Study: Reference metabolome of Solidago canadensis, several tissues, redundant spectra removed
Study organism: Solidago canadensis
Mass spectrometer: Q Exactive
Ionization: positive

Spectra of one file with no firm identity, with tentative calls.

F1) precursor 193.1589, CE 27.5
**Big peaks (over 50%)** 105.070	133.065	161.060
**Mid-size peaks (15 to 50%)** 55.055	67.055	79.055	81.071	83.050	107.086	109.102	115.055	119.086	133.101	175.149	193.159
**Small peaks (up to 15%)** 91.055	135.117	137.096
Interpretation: Ion formula C13H21O+; adduct and structure open. (p = 1.00).
Assigned peaks: 55.055 = C4H7+ | 67.055 = C5H7+ | 79.055 = C6H7+ | 81.071 = C6H9+ | 83.050 = C5H7O+ | 91.055 = C7H7+ | 105.070 = C8H9+ (C5H12O lost) | 107.086 = C8H11+ (C5H10O lost) | 109.102 = C8H13+ (C5H8O lost) | 119.086 = C9H11+ (C4H10O lost) | 133.101 = C10H13+ (C3H8O lost) | 135.117 = C10H15+ (C3H6O lost) | 137.096 = C9H13O+ (C4H8 lost) | 175.149 = C13H19+ (H2O lost) | 193.159 = C13H21O+ precursor

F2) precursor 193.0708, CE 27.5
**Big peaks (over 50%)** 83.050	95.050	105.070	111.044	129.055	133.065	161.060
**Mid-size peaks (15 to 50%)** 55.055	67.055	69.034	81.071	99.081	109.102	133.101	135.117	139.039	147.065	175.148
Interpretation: Ion formula C7H13O6+; adduct and structure open. (p = 0.99).
Assigned peaks: 55.055 = C4H7+ | 67.055 = C5H7+ | 69.034 = C4H5O+ | 81.071 = C6H9+ | 83.050 = C5H7O+ | 95.050 = C6H7O+ (CH6O5 lost) | 111.044 = C6H7O2+ (CH6O4 lost) | 129.055 = C6H9O3+ (CH2O2 + H2O lost) | 139.039 = C7H7O3+ (3 H2O lost) | 147.065 = C6H11O4+ (CH2O2 lost)

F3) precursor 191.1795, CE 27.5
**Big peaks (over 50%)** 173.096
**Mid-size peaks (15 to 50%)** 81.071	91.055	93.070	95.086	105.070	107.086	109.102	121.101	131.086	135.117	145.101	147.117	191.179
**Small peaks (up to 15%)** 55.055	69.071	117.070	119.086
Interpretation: Ion formula C14H23+; adduct and structure open. (p = 0.98).
Assigned peaks: 55.055 = C4H7+ | 69.071 = C5H9+ | 81.071 = C6H9+ | 91.055 = C7H7+ | 93.070 = C7H9+ (C7H14 lost) | 95.086 = C7H11+ (C7H12 lost) | 105.070 = C8H9+ (C6H14 lost) | 107.086 = C8H11+ (C6H12 lost) | 109.102 = C8H13+ (C6H10 lost) | 119.086 = C9H11+ (C5H12 lost) | 121.101 = C9H13+ (C5H10 lost) | 135.117 = C10H15+ (C4H8 lost) | 147.117 = C11H15+ (C3H8 lost) | 191.179 = C14H23+ precursor

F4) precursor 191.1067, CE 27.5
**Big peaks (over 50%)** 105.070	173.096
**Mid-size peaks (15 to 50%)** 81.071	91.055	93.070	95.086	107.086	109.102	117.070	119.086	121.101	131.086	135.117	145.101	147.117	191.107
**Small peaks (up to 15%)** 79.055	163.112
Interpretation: Likely CCC=Cc1oc(O)c2c1CCC=C2 (C12H14O2, [M+H]+). (p = 0.71).
Ranked candidates for C12H14O2 [M+H]+: 71% CCC=Cc1oc(O)c2c1CCC=C2 | 29% none of these
Assigned peaks: 79.055 = C6H7+ | 81.071 = C6H9+ | 91.055 = C7H7+ | 93.070 = C7H9+ (C5H6O2 lost) | 95.086 = C7H11+ (C5H4O2 lost) | 105.070 = C8H9+ (C4H6O2 lost) | 107.086 = C8H11+ (C4H4O2 lost) | 109.102 = C8H13+ (C4H2O2 lost) | 117.070 = C9H9+ (C3H6O2 lost) | 119.086 = C9H11+ (C3H4O2 lost) | 121.101 = C9H13+ (C3H2O2 lost) | 131.086 = C10H11+ (C2H4O2 lost) | 135.117 = C10H15+ (C2O2 lost) | 145.101 = C11H13+ (CH2O2 lost) | 147.117 = C11H15+ (CO2 lost) | 163.112 = C11H15O+ (CO lost) | 173.096 = C12H13O+ (H2O lost) | 191.107 = C12H15O2+ precursor

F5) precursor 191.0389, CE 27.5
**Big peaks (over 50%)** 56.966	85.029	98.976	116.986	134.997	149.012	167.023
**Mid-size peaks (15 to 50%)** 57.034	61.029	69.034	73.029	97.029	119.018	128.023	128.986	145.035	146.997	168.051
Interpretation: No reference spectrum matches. No confident formula. Neutral losses: CH2O2 to 145.035. Low-mass fragments fit 97.029 C5H5O2+, 85.029 C4H5O2+, 73.029 C3H5O2+.

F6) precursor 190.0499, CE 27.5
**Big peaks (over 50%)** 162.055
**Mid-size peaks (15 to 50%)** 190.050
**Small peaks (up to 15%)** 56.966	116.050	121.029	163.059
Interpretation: [M+H]+ of C10H7NO3; best candidate, uncertain: Kynurenic acid, O=C(O)c1cc(=O)c2ccccc2[nH]1. (p = 0.65).
Ranked candidates for C10H7NO3 [M+H]+: 65% Kynurenic acid, O=C(O)c1cc(=O)c2ccccc2[nH]1 | 5% 8-hydroxy-2-quinolinecarboxylic acid, O=C(O)c1ccc2cccc(O)c2n1 | 30% none of these
Assigned peaks: 162.055 = C9H8NO2+ (CO lost) | 190.050 = C10H8NO3+ precursor

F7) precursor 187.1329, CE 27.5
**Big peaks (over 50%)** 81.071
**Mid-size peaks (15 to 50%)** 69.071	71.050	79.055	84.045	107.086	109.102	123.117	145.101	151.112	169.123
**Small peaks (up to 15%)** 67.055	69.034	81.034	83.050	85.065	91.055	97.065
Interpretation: C10H19O3+; most likely C10H18O3 as [M+H]+. No structure assigned. (p = 0.79).
Assigned peaks: 67.055 = C5H7+ | 69.034 = C4H5O+ | 69.071 = C5H9+ | 71.050 = C4H7O+ | 79.055 = C6H7+ | 81.034 = C5H5O+ | 81.071 = C6H9+ | 83.050 = C5H7O+ | 85.065 = C5H9O+ | 91.055 = C7H7+ (C3H12O3 lost) | 97.065 = C6H9O+ (C4H10O2 lost) | 107.086 = C8H11+ (C2H8O3 lost) | 109.102 = C8H13+ (C2H6O3 lost) | 123.117 = C9H15+ (CH2O2 + H2O lost) | 151.112 = C10H15O+ (2 H2O lost) | 169.123 = C10H17O2+ (H2O lost)

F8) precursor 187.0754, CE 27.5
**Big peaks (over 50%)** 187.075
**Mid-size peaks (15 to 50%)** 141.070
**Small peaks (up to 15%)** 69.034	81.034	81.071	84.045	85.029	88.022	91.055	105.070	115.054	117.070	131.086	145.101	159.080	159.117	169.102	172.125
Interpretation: Tentative composition C12H11O2+. This spectrum alone may not be enough to confirm it. (p = 0.84).
Assigned peaks: 69.034 = C4H5O+ | 81.034 = C5H5O+ | 85.029 = C4H5O2+ | 91.055 = C7H7+ (C5H4O2 lost) | 105.070 = C8H9+ (C4H2O2 lost) | 115.054 = C9H7+ (C3H4O2 lost) | 117.070 = C9H9+ (C3H2O2 lost) | 131.086 = C10H11+ (C2O2 lost) | 141.070 = C11H9+ (CH2O2 lost) | 159.080 = C11H11O+ (CO lost) | 187.075 = C12H11O2+ precursor

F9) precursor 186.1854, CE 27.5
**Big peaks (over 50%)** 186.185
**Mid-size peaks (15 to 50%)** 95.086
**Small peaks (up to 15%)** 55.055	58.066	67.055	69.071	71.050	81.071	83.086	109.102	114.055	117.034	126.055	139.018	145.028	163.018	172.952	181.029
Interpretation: Tentative composition C11H24NO+. (p = 0.83).
Ranked candidates for C11H23NO [M+H]+: 13% 1-aminoundecan-2-one, CCCCCCCCCC(=O)CN | 87% none of these
Assigned peaks: 55.055 = C4H7+ | 58.066 = C3H8N+ | 67.055 = C5H7+ | 69.071 = C5H9+ | 71.050 = C4H7O+ | 81.071 = C6H9+ | 83.086 = C6H11+ | 95.086 = C7H11+ (C4H13NO lost) | 109.102 = C8H13+ (C3H11NO lost) | 186.185 = C11H24NO+ precursor

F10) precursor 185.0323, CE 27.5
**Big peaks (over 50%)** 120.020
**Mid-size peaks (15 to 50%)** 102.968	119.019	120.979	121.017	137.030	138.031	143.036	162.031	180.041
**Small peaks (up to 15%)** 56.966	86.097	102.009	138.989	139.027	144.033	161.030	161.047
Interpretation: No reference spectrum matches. No confident formula. Neutral losses: CH2O2 to 139.027, CH4S to 137.030, CH2O2 + H2O to 121.017. Low-mass fragments fit 138.031 C5H4N3O2+.

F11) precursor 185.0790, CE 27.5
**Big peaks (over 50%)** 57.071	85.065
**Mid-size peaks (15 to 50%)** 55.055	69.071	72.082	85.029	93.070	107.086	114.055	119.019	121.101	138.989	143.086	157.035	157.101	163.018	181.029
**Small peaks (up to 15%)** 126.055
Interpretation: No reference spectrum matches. No confident formula. Low-mass fragments fit 126.055 C6H8NO2+, 114.055 C5H8NO2+, 85.065 C5H9O+, 69.071 C5H9+.

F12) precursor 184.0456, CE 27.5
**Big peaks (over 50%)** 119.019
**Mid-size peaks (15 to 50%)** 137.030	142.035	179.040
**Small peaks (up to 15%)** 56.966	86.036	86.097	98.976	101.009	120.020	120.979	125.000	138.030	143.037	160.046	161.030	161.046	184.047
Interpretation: Reads as magnesium adduct ion (MgC6H10NO4+). (p = 0.63)

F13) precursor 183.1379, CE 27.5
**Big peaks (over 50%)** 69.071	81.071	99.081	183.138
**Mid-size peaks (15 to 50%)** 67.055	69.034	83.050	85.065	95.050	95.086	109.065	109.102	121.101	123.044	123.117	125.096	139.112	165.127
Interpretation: C11H19O2+; most likely C11H18O2 as [M+H]+. No structure assigned. (p = 0.84).
Assigned peaks: 67.055 = C5H7+ | 69.034 = C4H5O+ | 69.071 = C5H9+ | 81.071 = C6H9+ | 83.050 = C5H7O+ | 85.065 = C5H9O+ (C6H10O lost) | 95.050 = C6H7O+ (C5H12O lost) | 95.086 = C7H11+ (C4H8O2 lost) | 99.081 = C6H11O+ (C5H8O lost) | 109.065 = C7H9O+ (C4H10O lost) | 109.102 = C8H13+ (C3H6O2 lost) | 121.101 = C9H13+ (C2H6O2 lost) | 123.117 = C9H15+ (C2H4O2 lost) | 125.096 = C8H13O+ (C3H6O lost) | 139.112 = C9H15O+ (C2H4O lost) | 165.127 = C11H17O+ (H2O lost) | 183.138 = C11H19O2+ precursor

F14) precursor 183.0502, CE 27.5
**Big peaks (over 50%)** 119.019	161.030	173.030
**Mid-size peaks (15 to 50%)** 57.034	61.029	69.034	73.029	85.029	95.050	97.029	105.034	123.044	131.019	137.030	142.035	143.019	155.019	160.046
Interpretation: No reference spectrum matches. No confident formula. Neutral losses: C2H4 to 155.019.

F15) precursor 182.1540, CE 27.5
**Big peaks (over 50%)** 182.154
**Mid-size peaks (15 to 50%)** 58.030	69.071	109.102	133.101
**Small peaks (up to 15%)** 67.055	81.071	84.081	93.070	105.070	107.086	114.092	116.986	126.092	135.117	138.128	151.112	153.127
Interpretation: C11H20NO+; most likely C11H19NO as [M+H]+. No structure assigned. (p = 0.84).
Assigned peaks: 58.030 = C2H4NO+ | 67.055 = C5H7+ | 69.071 = C5H9+ | 81.071 = C6H9+ | 84.081 = C5H10N+ (C6H10O lost) | 93.070 = C7H9+ (C4H11NO lost) | 105.070 = C8H9+ (C3H11NO lost) | 107.086 = C8H11+ (C3H9NO lost) | 109.102 = C8H13+ (C3H7NO lost) | 114.092 = C6H12NO+ (C5H8 lost) | 126.092 = C7H12NO+ (C4H8 lost) | 133.101 = C10H13+ (CH7NO lost) | 135.117 = C10H15+ (CH5NO lost) | 138.128 = C9H16N+ (C2H4O lost) | 151.112 = C10H15O+ (CH5N lost) | 153.127 = C10H17O+ (CH3N lost) | 182.154 = C11H20NO+ precursor
